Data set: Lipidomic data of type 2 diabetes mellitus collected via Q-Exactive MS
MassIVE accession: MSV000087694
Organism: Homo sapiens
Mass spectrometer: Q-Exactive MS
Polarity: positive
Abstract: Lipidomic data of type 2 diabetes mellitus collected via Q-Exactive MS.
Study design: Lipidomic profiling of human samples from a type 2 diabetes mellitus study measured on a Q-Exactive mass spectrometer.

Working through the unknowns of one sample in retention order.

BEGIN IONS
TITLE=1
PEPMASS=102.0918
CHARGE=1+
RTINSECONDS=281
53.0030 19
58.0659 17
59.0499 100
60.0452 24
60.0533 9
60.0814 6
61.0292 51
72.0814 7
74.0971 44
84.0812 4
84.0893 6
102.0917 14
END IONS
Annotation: Ion formula probably C5H12NO+.
Peak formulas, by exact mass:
58.0659: C3H8N+ (loss of C2H4O)
59.0499: C3H7O+ (loss of C2H5N)
60.0452: C2H6NO+ (loss of C3H6)
60.0814: C3H10N+ (loss of C2H2O)
72.0814: C4H10N+ (loss of CH2O)
74.0971: C4H12N+ (loss of CO)
84.0812: C5H10N+ (loss of H2O)
102.0917: C5H12NO+ (precursor)

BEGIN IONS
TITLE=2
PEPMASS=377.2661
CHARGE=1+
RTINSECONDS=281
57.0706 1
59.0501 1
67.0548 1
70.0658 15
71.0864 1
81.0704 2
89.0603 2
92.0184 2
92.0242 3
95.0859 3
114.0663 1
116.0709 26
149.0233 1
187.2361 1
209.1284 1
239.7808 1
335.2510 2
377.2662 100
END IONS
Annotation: Ion formula probably C18H37N2O6+.
Peak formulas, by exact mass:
57.0706: C4H9+
59.0501: C3H7O+
67.0548: C5H7+
70.0658: C4H8N+
71.0864: C5H11+
81.0704: C6H9+
89.0603: C4H9O2+
95.0859: C7H11+
116.0709: C5H10NO2+
149.0233: C8H5O3+
377.2662: C18H37N2O6+ (precursor)

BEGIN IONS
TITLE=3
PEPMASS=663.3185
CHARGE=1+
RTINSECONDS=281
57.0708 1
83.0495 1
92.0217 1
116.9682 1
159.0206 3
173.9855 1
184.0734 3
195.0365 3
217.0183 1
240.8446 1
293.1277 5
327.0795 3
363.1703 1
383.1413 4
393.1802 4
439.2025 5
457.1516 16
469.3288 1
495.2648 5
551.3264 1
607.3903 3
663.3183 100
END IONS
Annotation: Ion formula probably C33H54NaO8P2+.
Chance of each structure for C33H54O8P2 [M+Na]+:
CC(C)(C)c1ccc(OP(O)OCC(CO)(CO)COP(O)Oc2ccc(C(C)(C)C)cc2C(C)(C)C)c(C(C)(C)C)c1, p=44%
CC(C)(C)c1cccc(C(C)(C)C)c1OP(O)OCC(CO)(CO)COP(O)Oc1c(C(C)(C)C)cccc1C(C)(C)C, p=7%
none of these, p=49%
Peak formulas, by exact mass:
57.0708: C4H9+
83.0495: C5H7O+
184.0734: C9H12O4+•
457.1516: C19H32NaO7P2+
663.3183: C33H54NaO8P2+ (precursor)

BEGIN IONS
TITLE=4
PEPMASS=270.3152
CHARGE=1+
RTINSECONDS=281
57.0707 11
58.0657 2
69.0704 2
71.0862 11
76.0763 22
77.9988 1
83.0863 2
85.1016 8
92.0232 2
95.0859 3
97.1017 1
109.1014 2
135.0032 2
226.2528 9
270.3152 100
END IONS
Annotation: The ion is C18H40N+.
Peak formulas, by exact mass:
57.0707: C4H9+
58.0657: C3H8N+
69.0704: C5H9+
71.0862: C5H11+
83.0863: C6H11+
85.1016: C6H13+
97.1017: C7H13+
226.2528: C15H32N+ (loss of C3H8)
270.3152: C18H40N+ (precursor)

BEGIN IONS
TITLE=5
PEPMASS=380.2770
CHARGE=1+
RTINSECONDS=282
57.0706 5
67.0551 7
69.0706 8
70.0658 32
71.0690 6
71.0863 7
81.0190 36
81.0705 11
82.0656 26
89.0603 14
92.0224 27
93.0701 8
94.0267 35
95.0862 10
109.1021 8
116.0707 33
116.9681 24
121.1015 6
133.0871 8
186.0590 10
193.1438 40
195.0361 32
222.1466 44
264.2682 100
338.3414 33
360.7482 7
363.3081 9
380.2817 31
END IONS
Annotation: Fragments with one fitting formula: 121.1015 C9H13+, 116.0707 C5H10NO2+, 95.0862 C7H11+, 93.0701 C7H9+, 89.0603 C4H9O2+, 82.0656 C5H8N+, 81.0705 C6H9+, 70.0658 C4H8N+, 69.0706 C5H9+.

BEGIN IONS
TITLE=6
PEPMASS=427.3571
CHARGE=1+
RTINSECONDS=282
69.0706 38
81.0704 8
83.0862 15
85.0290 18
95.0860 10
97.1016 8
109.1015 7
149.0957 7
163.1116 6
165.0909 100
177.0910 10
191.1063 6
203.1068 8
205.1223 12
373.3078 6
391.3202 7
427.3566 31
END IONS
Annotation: Tentatively CC(C)=CCCC(C)=CCCC(C)CCCC1(C)CCc2c(C)c(O)c(C)c(C)c2O1 or a related isomer (C29H46O2, [M+H]+).
Chance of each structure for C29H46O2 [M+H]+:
CC(C)=CCCC(C)=CCCC(C)CCCC1(C)CCc2c(C)c(O)c(C)c(C)c2O1, p=41%
none of these, p=59%
Peak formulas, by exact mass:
69.0706: C5H9+
81.0704: C6H9+
83.0862: C6H11+
85.0290: C4H5O2+
95.0860: C7H11+
97.1016: C7H13+
109.1015: C8H13+
149.0957: C10H13O+
163.1116: C11H15O+
165.0909: C10H13O2+
177.0910: C11H13O2+
191.1063: C12H15O2+
203.1068: C13H15O2+
205.1223: C13H17O2+
427.3566: C29H47O2+ (precursor)

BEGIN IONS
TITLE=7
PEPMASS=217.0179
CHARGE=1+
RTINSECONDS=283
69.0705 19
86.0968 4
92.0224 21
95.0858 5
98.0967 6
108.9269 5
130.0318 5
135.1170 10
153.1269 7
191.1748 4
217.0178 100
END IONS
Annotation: Not annotated.

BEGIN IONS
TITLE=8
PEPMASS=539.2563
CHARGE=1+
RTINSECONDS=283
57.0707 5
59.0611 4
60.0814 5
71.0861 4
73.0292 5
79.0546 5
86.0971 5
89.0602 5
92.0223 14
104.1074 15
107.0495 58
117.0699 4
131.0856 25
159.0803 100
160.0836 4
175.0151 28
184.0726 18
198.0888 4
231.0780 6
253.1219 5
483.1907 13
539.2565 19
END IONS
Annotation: Fragments with one fitting formula: 131.0856 C10H11+, 107.0495 C7H7O+, 104.1074 C5H14NO+.

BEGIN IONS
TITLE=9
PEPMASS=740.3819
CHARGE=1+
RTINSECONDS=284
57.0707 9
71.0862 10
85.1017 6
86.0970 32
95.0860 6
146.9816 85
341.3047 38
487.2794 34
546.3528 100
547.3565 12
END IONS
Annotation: Fragments with one fitting formula: 95.0860 C7H11+, 86.0970 C5H12N+, 85.1017 C6H13+, 71.0862 C5H11+.

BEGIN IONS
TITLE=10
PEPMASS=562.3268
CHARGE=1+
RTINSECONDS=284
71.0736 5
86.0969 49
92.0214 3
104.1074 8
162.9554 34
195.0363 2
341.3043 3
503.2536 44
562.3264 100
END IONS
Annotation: Probably LPC 18:0, C26H54NO7P, as [M+K]+.
Peak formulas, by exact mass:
86.0969: C5H12N+
104.1074: C5H14NO+
162.9554: C2H5KO4P+
503.2536: C23H45KO7P+ (loss of C3H9N)
562.3264: C26H54KNO7P+ (precursor)

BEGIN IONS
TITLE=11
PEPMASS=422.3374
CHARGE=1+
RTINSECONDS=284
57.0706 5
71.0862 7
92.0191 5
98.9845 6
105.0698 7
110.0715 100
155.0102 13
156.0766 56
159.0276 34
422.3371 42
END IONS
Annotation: Tentatively 3-(1H-imidazol-5-yl)-2-(octadecanoylamino)propanoic acid, CCCCCCCCCCCCCCCCCC(=O)NC(Cc1cnc[nH]1)C(=O)O or a related isomer (C24H43N3O3, [M+H]+).
Chance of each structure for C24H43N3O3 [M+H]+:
His-C18:0, CCCCCCCCCCCCCCCCCC(=O)NC(Cc1ncc[nH]1)C(=O)O, p=21%
3-(1H-imidazol-5-yl)-2-(octadecanoylamino)propanoic acid, CCCCCCCCCCCCCCCCCC(=O)NC(Cc1cnc[nH]1)C(=O)O, p=12%
none of these, p=67%
Peak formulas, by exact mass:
57.0706: C4H9+
71.0862: C5H11+
105.0698: C8H9+
110.0715: C5H8N3+
156.0766: C6H10N3O2+
422.3371: C24H44N3O3+ (precursor)

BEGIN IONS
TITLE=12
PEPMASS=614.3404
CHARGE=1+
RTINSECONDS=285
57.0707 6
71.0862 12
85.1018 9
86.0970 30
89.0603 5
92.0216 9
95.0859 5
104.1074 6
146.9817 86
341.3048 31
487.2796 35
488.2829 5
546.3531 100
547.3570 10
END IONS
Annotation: Fragments with one fitting formula: 104.1074 C5H14NO+, 95.0859 C7H11+, 89.0603 C4H9O2+, 86.0970 C5H12N+, 85.1018 C6H13+, 71.0862 C5H11+.

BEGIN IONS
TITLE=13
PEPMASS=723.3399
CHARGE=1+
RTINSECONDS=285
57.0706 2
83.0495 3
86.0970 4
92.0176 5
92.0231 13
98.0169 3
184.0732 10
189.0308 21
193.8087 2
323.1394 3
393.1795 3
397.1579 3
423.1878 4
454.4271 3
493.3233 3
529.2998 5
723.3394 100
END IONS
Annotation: Fragments with one fitting formula: 86.0970 C5H12N+, 83.0495 C5H7O+.

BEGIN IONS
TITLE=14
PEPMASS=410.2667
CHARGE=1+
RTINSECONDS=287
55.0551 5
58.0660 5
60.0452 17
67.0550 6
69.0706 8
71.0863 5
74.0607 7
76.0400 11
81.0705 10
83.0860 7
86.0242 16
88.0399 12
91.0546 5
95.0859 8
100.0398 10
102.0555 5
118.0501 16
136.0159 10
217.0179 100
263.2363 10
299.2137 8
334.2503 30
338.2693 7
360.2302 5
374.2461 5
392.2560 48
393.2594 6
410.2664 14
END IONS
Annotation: Fragments with one fitting formula: 118.0501 C4H8NO3+, 100.0398 C4H6NO2+, 95.0859 C7H11+, 88.0399 C3H6NO2+, 86.0242 C3H4NO2+, 83.0860 C6H11+, 81.0705 C6H9+, 76.0400 C2H6NO2+, 74.0607 C3H8NO+, 69.0706 C5H9+, 67.0550 C5H7+.

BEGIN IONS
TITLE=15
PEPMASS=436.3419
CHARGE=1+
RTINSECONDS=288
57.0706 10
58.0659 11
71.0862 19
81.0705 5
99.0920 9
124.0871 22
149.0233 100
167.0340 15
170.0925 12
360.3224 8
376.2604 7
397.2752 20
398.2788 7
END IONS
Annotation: Ion formula probably C26H46NO4+.
Chance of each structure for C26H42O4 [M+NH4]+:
Dinonyl phthalate, CCCCCCCCCOC(=O)c1ccccc1C(=O)OCCCCCCCCC, p=8%
Octyl decyl phthalate, CCCCCCCCCCOC(=O)c1ccccc1C(=O)OCCCCCCCC, p=3%
none of these, p=89%
Peak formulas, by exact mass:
57.0706: C4H9+
58.0659: C3H8N+
71.0862: C5H11+
81.0705: C6H9+
149.0233: C8H5O3+
167.0340: C8H7O4+

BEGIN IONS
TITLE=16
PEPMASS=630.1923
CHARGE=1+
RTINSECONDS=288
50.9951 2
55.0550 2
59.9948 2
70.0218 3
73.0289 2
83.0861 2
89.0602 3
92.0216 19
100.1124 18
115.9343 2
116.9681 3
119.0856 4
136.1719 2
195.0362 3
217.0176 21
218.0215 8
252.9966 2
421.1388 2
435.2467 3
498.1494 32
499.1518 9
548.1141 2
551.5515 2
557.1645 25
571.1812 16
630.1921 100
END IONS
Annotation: Fragments with one fitting formula: 119.0856 C9H11+, 100.1124 C6H14N+, 89.0602 C4H9O2+, 83.0861 C6H11+, 73.0289 C3H5O2+.

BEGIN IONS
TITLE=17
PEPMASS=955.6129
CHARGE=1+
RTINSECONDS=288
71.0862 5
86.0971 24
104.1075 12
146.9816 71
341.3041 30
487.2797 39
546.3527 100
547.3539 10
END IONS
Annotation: Fragments with one fitting formula: 104.1075 C5H14NO+, 86.0971 C5H12N+, 71.0862 C5H11+.

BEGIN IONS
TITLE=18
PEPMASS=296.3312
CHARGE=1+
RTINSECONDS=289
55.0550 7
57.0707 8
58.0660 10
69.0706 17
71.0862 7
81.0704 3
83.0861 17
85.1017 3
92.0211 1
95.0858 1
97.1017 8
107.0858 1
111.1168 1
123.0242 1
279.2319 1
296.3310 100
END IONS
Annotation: Likely formula C20H41N ([M+H]+, ion C20H42N+).
Peak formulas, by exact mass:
55.0550: C4H7+
57.0707: C4H9+
58.0660: C3H8N+
69.0706: C5H9+
71.0862: C5H11+
81.0704: C6H9+
83.0861: C6H11+
85.1017: C6H13+
95.0858: C7H11+
97.1017: C7H13+
111.1168: C8H15+
296.3310: C20H42N+ (precursor)

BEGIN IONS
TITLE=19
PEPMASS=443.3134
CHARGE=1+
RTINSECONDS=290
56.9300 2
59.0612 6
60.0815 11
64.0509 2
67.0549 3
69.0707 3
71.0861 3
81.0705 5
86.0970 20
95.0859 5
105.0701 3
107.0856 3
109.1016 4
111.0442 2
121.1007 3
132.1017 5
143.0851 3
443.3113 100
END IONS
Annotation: Fragments with one fitting formula: 111.0442 C6H7O2+, 109.1016 C8H13+, 107.0856 C8H11+, 105.0701 C8H9+, 95.0859 C7H11+, 86.0970 C5H12N+, 81.0705 C6H9+, 71.0861 C5H11+, 67.0549 C5H7+, 60.0815 C3H10N+.
